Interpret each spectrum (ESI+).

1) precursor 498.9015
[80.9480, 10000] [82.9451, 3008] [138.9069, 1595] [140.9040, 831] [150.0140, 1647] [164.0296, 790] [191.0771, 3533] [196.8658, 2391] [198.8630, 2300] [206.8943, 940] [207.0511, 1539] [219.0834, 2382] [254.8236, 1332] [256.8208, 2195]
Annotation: Reads as inorganic or metal-containing ion. This scan alone may not settle the call. tR 27 s.

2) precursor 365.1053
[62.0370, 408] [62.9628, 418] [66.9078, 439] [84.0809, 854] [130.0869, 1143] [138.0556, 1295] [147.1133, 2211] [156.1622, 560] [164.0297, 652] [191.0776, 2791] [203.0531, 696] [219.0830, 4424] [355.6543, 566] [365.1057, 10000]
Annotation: Losses from the precursor: C6H10O5 to 203.0531. Low-mass fragments fit 147.1133 C6H15N2O2+, 138.0556 C7H8NO2+, 130.0869 C6H12NO2+, 84.0809 C5H10N+. Possible markers: 84.0809 (lysine or pipecolate immonium). tR 33 s.

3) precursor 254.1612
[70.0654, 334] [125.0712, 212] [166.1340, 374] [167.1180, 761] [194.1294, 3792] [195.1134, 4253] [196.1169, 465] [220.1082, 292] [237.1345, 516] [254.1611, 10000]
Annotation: Tentatively Verpacamide A, NC(N)=NCCCC1NC(=O)C2CCCN2C1=O or a related isomer (C11H19N5O2, [M+H]+). tR 45 s.
Chance of each structure for C11H19N5O2 [M+H]+: Verpacamide A, NC(N)=NCCCC1NC(=O)C2CCCN2C1=O 0.59; none of these 0.41
Peaks: 70.0654 C4H8N+; 125.0712 C6H9N2O+; 166.1340 C9H16N3+; 167.1180 C9H15N2O+; 194.1294 C10H16N3O+; 195.1134 C10H15N2O2+; 237.1345 C11H17N4O2+; 254.1611 C11H20N5O2+ precursor

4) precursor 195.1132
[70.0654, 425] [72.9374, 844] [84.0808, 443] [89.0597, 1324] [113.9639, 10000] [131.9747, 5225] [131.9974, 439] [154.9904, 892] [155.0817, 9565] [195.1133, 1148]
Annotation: Low-mass fragments fit 155.0817 C7H11N2O2+, 89.0597 C4H9O2+. tR 52 s.

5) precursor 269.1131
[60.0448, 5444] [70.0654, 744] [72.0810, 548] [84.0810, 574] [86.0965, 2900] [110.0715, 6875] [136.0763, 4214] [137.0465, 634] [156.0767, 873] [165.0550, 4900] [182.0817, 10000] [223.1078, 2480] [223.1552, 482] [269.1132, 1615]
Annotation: Tentatively Ser-Tyr, NC(CO)C(=O)NC(Cc1ccc(O)cc1)C(=O)O or a related isomer (C12H16N2O5, [M+H]+). tR 54 s.
Chance of each structure for C12H16N2O5 [M+H]+: Ser-Tyr, NC(CO)C(=O)NC(Cc1ccc(O)cc1)C(=O)O 0.55; none of these 0.45
Peaks: 60.0448 C2H6NO+; 70.0654 C4H8N+; 72.0810 C4H10N+; 84.0810 C5H10N+; 86.0965 C5H12N+; 136.0763 C8H10NO+; 165.0550 C9H9O3+; 182.0817 C9H12NO3+; 223.1078 C11H15N2O3+; 269.1132 C12H17N2O5+ precursor

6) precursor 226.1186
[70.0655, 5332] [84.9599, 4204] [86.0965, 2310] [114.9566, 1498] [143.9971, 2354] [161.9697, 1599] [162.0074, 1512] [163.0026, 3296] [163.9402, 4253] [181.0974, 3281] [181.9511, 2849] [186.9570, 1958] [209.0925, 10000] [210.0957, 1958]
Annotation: Ion C10H16N3O3+, likely [M+H]+ of C10H15N3O3; structure open. Much of the strong signal is not assigned to this ion. tR 59 s.

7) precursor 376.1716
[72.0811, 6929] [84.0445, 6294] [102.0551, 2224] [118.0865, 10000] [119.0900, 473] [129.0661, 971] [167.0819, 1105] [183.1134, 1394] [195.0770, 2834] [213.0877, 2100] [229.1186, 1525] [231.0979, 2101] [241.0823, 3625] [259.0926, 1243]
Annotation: Tentatively Glu-Glu-Val, CC(C)C(NC(=O)C(CCC(=O)O)NC(=O)C(N)CCC(=O)O)C(=O)O or a related isomer (C15H25N3O8, [M+H]+). Class: Polypeptides. tR 65 s.
Chance of each structure for C15H25N3O8 [M+H]+: Glu-Glu-Val, CC(C)C(NC(=O)C(CCC(=O)O)NC(=O)C(N)CCC(=O)O)C(=O)O 0.58; none of these 0.42
Peaks: 72.0811 C4H10N+; 84.0445 C4H6NO+; 102.0551 C4H8NO2+; 118.0865 C5H12NO2+; 129.0661 C5H9N2O2+; 167.0819 C8H11N2O2+; 183.1134 C9H15N2O2+; 195.0770 C9H11N2O3+; 213.0877 C9H13N2O4+; 229.1186 C10H17N2O4+; 231.0979 C9H15N2O5+; 241.0823 C10H13N2O5+; 259.0926 C10H15N2O6+

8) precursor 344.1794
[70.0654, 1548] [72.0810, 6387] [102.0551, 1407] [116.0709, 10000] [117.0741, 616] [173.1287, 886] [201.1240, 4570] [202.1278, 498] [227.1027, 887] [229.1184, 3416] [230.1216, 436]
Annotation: Tentative formulas, best first: C13H27N3NaO6+ 0.14. Low-mass fragments fit 173.1287 C8H17N2O2+, 116.0709 C5H10NO2+, 102.0551 C4H8NO2+, 72.0810 C4H10N+, 70.0654 C4H8N+. Possible markers: 70.0654 (proline immonium). tR 66 s.

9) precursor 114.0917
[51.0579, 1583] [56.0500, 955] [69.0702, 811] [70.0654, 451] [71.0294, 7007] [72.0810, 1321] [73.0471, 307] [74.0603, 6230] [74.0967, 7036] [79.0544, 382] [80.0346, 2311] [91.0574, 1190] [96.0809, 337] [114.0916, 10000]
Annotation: Ion C6H12NO+, likely [M+H]+ of C6H11NO; structure open. tR 67 s.
Peaks: 56.0500 C3H6N+; 69.0702 C5H9+; 70.0654 C4H8N+; 72.0810 C4H10N+; 74.0603 C3H8NO+; 79.0544 C6H7+; 96.0809 C6H10N+; 114.0916 C6H12NO+ precursor

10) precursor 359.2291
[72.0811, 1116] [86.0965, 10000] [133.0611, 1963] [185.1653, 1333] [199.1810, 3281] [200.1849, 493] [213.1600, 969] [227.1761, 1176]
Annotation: Tentatively Ile-Leu-Asn, CCC(C)C(N)C(=O)NC(CC(C)C)C(=O)NC(CC(N)=O)C(=O)O or a related isomer (C16H30N4O5, [M+H]+). tR 103 s.
Chance of each structure for C16H30N4O5 [M+H]+: Ile-Leu-Asn, CCC(C)C(N)C(=O)NC(CC(C)C)C(=O)NC(CC(N)=O)C(=O)O 0.11; Leu-Leu-Asn, CC(C)CC(N)C(=O)NC(CC(C)C)C(=O)NC(CC(N)=O)C(=O)O 0.06; Leu-Ile-Asn, CCC(C)C(NC(=O)C(N)CC(C)C)C(=O)NC(CC(N)=O)C(=O)O 0.05; Ile-Ile-Asn, CCC(C)C(N)C(=O)NC(C(=O)NC(CC(N)=O)C(=O)O)C(C)CC 0.05; none of these 0.73
Peaks: 72.0811 C4H10N+; 86.0965 C5H12N+; 133.0611 C4H9N2O3+; 185.1653 C10H21N2O+; 199.1810 C11H23N2O+; 213.1600 C11H21N2O2+; 227.1761 C12H23N2O2+

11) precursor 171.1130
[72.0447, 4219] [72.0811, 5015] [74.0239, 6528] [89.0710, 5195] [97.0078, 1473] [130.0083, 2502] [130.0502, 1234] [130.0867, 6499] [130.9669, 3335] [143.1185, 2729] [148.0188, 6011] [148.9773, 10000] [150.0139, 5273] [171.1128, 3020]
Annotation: The ion is C8H15N2O2+. tR 118 s.
Peaks: 72.0447 C3H6NO+; 72.0811 C4H10N+; 74.0239 C2H4NO2+; 89.0710 C3H9N2O+; 130.0867 C6H12NO2+; 143.1185 C7H15N2O+; 171.1128 C8H15N2O2+ precursor

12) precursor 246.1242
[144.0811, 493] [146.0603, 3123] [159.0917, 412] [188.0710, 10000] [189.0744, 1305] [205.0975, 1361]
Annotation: Ion C13H16N3O2+, likely [M+H]+ of C13H15N3O2; structure open. tR 137 s.
Chance of each structure for C13H15N3O2 [M+H]+: C=C(N)NC(Cc1c[nH]c2ccccc12)C(=O)O (in silico) 0.14; none of these 0.86
Peaks: 144.0811 C10H10N+; 146.0603 C9H8NO+; 159.0917 C10H11N2+; 188.0710 C11H10NO2+; 205.0975 C11H13N2O2+

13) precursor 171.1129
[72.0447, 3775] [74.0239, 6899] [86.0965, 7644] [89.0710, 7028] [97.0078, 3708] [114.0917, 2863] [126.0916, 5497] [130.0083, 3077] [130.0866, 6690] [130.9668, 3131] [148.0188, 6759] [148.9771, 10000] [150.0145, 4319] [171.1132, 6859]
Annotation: The ion is C8H15N2O2+. tR 141 s.
Peaks: 72.0447 C3H6NO+; 74.0239 C2H4NO2+; 86.0965 C5H12N+; 89.0710 C3H9N2O+; 114.0917 C6H12NO+; 126.0916 C7H12NO+; 130.0866 C6H12NO2+; 171.1132 C8H15N2O2+ precursor

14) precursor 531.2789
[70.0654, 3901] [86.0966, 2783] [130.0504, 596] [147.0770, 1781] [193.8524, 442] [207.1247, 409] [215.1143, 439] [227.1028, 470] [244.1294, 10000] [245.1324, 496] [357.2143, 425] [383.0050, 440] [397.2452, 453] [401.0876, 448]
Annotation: Low-mass fragments fit 147.0770 C5H11N2O3+, 130.0504 C5H8NO3+, 86.0966 C5H12N+, 70.0654 C4H8N+. Possible markers: 86.0966 (leucine or isoleucine immonium), 70.0654 (proline immonium). tR 148 s.

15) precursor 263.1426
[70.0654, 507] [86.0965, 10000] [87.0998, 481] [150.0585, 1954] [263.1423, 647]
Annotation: Ion C11H23N2O3S+, likely [M+H]+ of C11H22N2O3S; structure open. tR 148 s.
Chance of each structure for C11H22N2O3S [M+H]+: Leu-met, CSCCC(NC(=O)C(N)CC(C)C)C(=O)O 0.17; H-Ile-Met-OH, CCC(C)C(N)C(=O)NC(CCSC)C(=O)O 0.07; none of these 0.76
Peaks: 70.0654 C4H8N+; 86.0965 C5H12N+; 150.0585 C5H12NO2S+; 263.1423 C11H23N2O3S+ precursor

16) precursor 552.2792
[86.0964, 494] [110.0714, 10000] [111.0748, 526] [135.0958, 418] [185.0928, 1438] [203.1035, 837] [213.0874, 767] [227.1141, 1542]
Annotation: Tentative composition C24H38N7O8+. tR 158 s.
Peaks: 86.0964 C5H12N+; 110.0714 C5H8N3+; 185.0928 C8H13N2O3+; 213.0874 C9H13N2O4+; 227.1141 C9H15N4O3+

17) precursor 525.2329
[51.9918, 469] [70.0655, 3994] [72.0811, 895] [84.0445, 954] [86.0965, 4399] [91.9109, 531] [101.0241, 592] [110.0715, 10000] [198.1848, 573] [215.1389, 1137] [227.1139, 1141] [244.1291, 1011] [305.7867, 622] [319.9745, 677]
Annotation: Low-mass fragments fit 110.0715 C5H8N3+, 86.0965 C5H12N+, 84.0445 C4H6NO+, 72.0811 C4H10N+, 70.0655 C4H8N+. Possible markers: 110.0715 (histidine immonium), 86.0965 (leucine or isoleucine immonium), 70.0655 (proline immonium). tR 200 s.

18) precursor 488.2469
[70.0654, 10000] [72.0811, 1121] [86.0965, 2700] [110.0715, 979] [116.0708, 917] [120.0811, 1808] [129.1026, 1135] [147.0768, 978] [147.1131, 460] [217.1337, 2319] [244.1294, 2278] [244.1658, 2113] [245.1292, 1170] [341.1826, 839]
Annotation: Low-mass fragments fit 147.0768 C5H11N2O3+, 129.1026 C6H13N2O+, 120.0811 C8H10N+, 116.0708 C5H10NO2+, 110.0715 C5H8N3+, 86.0965 C5H12N+, 72.0811 C4H10N+, 70.0654 C4H8N+. Possible markers: 120.0811 (phenylalanine immonium), 86.0965 (leucine or isoleucine immonium), 70.0654 (proline immonium). tR 214 s.

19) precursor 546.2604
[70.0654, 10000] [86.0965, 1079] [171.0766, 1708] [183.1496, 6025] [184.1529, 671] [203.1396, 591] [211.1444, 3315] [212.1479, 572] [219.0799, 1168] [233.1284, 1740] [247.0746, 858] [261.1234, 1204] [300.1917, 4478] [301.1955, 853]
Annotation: Ion C23H40N5O8S+, likely [M+H]+ of C23H39N5O8S; structure open. tR 215 s.
Peaks: 70.0654 C4H8N+; 86.0965 C5H12N+; 171.0766 C7H11N2O3+; 183.1496 C10H19N2O+; 203.1396 C9H19N2O3+; 211.1444 C11H19N2O2+; 233.1284 C13H17N2O2+; 247.0746 C9H15N2O4S+; 261.1234 C14H17N2O3+; 300.1917 C14H26N3O4+

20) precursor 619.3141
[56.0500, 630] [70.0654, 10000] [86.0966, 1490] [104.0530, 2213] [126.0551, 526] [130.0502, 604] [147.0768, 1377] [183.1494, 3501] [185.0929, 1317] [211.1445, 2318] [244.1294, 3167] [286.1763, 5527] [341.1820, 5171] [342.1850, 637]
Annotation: Low-mass fragments fit 147.0768 C5H11N2O3+, 130.0502 C5H8NO3+, 126.0551 C6H8NO2+, 86.0966 C5H12N+, 70.0654 C4H8N+, 56.0500 C3H6N+. Possible markers: 70.0654 (proline immonium). tR 221 s.

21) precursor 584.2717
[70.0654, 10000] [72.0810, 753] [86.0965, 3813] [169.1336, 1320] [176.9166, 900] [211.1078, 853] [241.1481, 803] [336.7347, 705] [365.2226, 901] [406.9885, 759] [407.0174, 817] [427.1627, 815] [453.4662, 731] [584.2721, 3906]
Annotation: Ion C24H43N5NaO8S+, likely [M+Na]+ of C24H43N5O8S; structure open. Another ion of the same compound would help confirm this. tR 234 s.
Peaks: 70.0654 C4H8N+; 72.0810 C4H10N+; 86.0965 C5H12N+; 169.1336 C9H17N2O+; 211.1078 C10H15N2O3+; 241.1481 C11H21N4S+; 427.1627 C16H28N4NaO6S+; 584.2721 C24H43N5NaO8S+ precursor

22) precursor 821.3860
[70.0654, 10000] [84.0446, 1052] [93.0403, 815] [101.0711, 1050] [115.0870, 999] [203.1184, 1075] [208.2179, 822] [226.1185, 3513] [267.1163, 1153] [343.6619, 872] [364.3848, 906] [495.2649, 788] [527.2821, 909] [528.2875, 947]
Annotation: Tentative composition C37H57N8O11S+. tR 252 s.
Peaks: 70.0654 C4H8N+; 84.0446 C4H6NO+; 101.0711 C4H9N2O+; 115.0870 C5H11N2O+; 203.1184 C12H15N2O+; 226.1185 C10H16N3O3+

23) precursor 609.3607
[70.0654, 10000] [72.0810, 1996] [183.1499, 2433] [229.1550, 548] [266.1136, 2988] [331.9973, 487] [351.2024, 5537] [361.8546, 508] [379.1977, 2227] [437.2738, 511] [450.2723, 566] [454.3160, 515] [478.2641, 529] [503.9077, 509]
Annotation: Ion C29H49N6O8+, likely [M+H]+ of C29H48N6O8; structure open. tR 306 s.
Peaks: 70.0654 C4H8N+; 72.0810 C4H10N+; 183.1499 C10H19N2O+; 229.1550 C11H21N2O3+; 266.1136 C12H16N3O4+; 379.1977 C18H27N4O5+; 450.2723 C22H36N5O5+

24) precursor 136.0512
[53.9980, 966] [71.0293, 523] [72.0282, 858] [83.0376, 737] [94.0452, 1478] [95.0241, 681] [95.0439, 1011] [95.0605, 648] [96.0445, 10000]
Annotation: Low-mass fragments fit 95.0241 C4H3N2O+. tR 338 s.

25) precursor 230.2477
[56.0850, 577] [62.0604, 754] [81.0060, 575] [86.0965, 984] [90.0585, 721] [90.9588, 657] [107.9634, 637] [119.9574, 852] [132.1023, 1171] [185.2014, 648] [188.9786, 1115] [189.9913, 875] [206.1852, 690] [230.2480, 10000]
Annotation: The ion is C14H32NO+. This scan alone may not settle the call. tR 365 s.

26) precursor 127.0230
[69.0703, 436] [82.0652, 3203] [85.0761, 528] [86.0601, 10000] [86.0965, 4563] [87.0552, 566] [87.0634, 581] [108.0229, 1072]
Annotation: Not annotated. tR 366 s.

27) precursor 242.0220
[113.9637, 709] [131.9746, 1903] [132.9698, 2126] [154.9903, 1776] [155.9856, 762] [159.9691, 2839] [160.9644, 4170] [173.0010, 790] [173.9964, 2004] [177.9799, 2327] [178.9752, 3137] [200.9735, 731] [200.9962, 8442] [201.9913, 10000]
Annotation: Probably not a sample metabolite as such: iron adduct ion, FeC7H12N3O3+. tR 368 s.

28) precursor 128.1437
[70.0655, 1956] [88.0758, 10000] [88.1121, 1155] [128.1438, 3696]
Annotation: Low-mass fragments fit 88.1121 C5H14N+, 70.0655 C4H8N+. Possible markers: 70.0655 (proline immonium). tR 404 s.

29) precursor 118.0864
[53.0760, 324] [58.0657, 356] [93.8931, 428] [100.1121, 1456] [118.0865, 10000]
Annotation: The ion is C5H12NO2+. tR 405 s.

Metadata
Source: Staphylococcus aureus
Acquired on: Q Exactive
Preparation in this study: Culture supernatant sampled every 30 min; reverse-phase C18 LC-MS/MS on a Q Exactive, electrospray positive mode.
Sample metadata: strain: USA300; material: culture supernatant; method: C18 reverse phase, positive ESI, Q Exactive; medium: cation-adjusted Mueller-Hinton broth; time: 60 min
Data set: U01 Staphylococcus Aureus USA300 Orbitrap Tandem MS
